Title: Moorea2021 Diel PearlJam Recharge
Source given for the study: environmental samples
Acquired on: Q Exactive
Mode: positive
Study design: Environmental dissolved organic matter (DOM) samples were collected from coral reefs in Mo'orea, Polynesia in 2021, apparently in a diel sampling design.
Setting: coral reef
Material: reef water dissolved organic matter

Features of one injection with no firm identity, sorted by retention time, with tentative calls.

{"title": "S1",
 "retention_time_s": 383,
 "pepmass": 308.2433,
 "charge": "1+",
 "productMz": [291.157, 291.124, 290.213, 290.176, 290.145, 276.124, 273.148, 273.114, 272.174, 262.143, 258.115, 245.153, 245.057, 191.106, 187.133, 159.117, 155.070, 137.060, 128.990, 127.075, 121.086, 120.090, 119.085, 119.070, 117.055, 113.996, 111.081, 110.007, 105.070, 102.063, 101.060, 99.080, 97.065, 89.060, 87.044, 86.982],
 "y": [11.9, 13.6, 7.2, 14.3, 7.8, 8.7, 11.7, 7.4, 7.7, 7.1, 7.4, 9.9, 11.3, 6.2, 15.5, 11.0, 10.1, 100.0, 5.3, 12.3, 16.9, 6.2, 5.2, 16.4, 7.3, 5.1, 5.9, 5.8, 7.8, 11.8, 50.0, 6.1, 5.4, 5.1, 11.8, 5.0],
 "assignment": ["", "", "", "", "", "", "", "", "", "", "", "", "", "", "", "C12H15+", "C8H11O3+", "C8H9O2+", "", "C7H11O2+", "C5H13O3+", "", "C9H11+", "C5H11O3+", "C5H9O3+", "", "C7H11O+", "", "C8H9+", "", "C5H9O2+", "C6H11O+", "C6H9O+", "C4H9O2+", "C4H7O2+", ""]}
-> Best ion formula, uncertain: C15H34NO5+. (p = 0.66)

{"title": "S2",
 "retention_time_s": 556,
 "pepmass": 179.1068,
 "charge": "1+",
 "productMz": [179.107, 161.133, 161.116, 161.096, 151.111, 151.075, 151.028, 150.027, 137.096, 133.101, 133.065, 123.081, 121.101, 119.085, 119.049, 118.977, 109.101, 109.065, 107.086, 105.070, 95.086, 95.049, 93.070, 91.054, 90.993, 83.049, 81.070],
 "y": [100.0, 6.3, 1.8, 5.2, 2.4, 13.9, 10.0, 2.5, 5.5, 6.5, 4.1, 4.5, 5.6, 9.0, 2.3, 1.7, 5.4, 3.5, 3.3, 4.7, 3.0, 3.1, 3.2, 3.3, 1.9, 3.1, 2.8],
 "assignment": ["C11H15O2+ (precursor)", "", "", "C11H13O+ (loss of H2O)", "C10H15O+ (loss of CO)", "C9H11O2+ (loss of C2H4)", "", "", "C9H13O+ (loss of C2H2O)", "C10H13+ (loss of CH2O2)", "C9H9O+ (loss of C2H6O)", "C8H11O+ (loss of C3H4O)", "C9H13+ (loss of C2H2O2)", "C9H11+ (loss of C2H4O2)", "C8H7O+ (loss of C3H8O)", "", "C8H13+ (loss of C3H2O2)", "C7H9O+ (loss of C4H6O)", "C8H11+ (loss of C3H4O2)", "C8H9+ (loss of C3H6O2)", "C7H11+ (loss of C4H4O2)", "C6H7O+ (loss of C5H8O)", "C7H9+ (loss of C4H6O2)", "C7H7+ (loss of C4H8O2)", "", "C5H7O+ (loss of C6H8O)", "C6H9+ (loss of C5H6O2)"]}
-> C11H15O2+; most likely C11H14O2 as [M+H]+. No structure assigned. (p = 0.84)

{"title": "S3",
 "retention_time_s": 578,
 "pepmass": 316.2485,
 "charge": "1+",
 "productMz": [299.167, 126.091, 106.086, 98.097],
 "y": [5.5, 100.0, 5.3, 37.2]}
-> Best ion formula, uncertain: C17H34NO4+. (p = 0.83)

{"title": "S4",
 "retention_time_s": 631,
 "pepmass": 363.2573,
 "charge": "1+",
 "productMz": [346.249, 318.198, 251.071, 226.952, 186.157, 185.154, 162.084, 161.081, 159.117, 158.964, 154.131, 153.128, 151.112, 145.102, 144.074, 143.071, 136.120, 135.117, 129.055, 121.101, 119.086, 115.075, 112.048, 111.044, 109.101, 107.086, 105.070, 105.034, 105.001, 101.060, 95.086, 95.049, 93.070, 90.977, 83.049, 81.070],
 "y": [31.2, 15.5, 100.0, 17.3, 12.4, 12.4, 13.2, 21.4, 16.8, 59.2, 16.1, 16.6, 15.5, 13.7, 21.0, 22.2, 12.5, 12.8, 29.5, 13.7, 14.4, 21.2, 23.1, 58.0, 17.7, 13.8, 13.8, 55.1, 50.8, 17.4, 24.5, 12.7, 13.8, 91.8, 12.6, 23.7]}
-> C18H36NO6+; most likely C18H32O6 as [M+NH4]+. No structure assigned. The selected precursor is its M+1 isotope peak. (p = 0.71)

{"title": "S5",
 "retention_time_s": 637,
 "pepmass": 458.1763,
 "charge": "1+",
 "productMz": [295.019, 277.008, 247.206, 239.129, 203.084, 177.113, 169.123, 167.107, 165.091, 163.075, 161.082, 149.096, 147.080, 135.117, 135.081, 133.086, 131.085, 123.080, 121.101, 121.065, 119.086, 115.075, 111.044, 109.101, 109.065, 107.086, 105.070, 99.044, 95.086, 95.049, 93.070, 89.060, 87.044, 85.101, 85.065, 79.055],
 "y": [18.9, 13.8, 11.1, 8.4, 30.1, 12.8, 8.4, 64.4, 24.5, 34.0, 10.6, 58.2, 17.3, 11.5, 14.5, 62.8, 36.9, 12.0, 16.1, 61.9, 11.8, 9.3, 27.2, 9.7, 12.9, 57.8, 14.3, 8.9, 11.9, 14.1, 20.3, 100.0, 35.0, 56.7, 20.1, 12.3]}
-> Small ions: 169.123 C10H17O2+, 167.107 C10H15O2+, 149.096 C10H13O+, 135.117 C10H15+, 135.081 C9H11O+, 133.086 C6H13O3+, 131.085 C10H11+, 123.080 C8H11O+, 121.101 C9H13+, 121.065 C8H9O+, 119.086 C9H11+, 115.075 C6H11O2+, 111.044 C6H7O2+, 109.101 C8H13+, 109.065 C7H9O+, 107.086 C8H11+, 105.070 C8H9+, 99.044 C5H7O2+, 95.086 C7H11+, 95.049 C6H7O+, 93.070 C7H9+, 89.060 C4H9O2+, 87.044 C4H7O2+, 85.101 C6H13+, 85.065 C5H9O+, 79.055 C6H7+.

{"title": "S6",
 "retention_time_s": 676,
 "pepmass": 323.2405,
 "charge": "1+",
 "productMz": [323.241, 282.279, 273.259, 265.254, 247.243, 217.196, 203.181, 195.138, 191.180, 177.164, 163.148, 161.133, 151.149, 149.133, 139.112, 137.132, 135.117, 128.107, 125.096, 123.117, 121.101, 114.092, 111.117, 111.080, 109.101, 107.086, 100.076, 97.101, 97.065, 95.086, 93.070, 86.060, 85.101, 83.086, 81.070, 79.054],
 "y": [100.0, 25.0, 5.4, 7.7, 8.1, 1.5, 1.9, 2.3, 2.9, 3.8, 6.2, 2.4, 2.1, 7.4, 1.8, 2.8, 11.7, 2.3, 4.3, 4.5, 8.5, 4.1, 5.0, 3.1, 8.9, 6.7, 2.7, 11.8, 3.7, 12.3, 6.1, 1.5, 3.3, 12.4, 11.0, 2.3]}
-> Small ions: 163.148 C12H19+, 161.133 C12H17+, 151.149 C11H19+, 149.133 C11H17+, 139.112 C9H15O+, 137.132 C10H17+, 135.117 C10H15+, 128.107 C7H14NO+, 125.096 C8H13O+, 123.117 C9H15+, 121.101 C9H13+, 114.092 C6H12NO+, 111.117 C8H15+, 111.080 C7H11O+, 109.101 C8H13+, 107.086 C8H11+, 100.076 C5H10NO+, 97.101 C7H13+, 97.065 C6H9O+, 95.086 C7H11+, 93.070 C7H9+, 86.060 C4H8NO+, 85.101 C6H13+, 83.086 C6H11+, 81.070 C6H9+, 79.054 C6H7+.
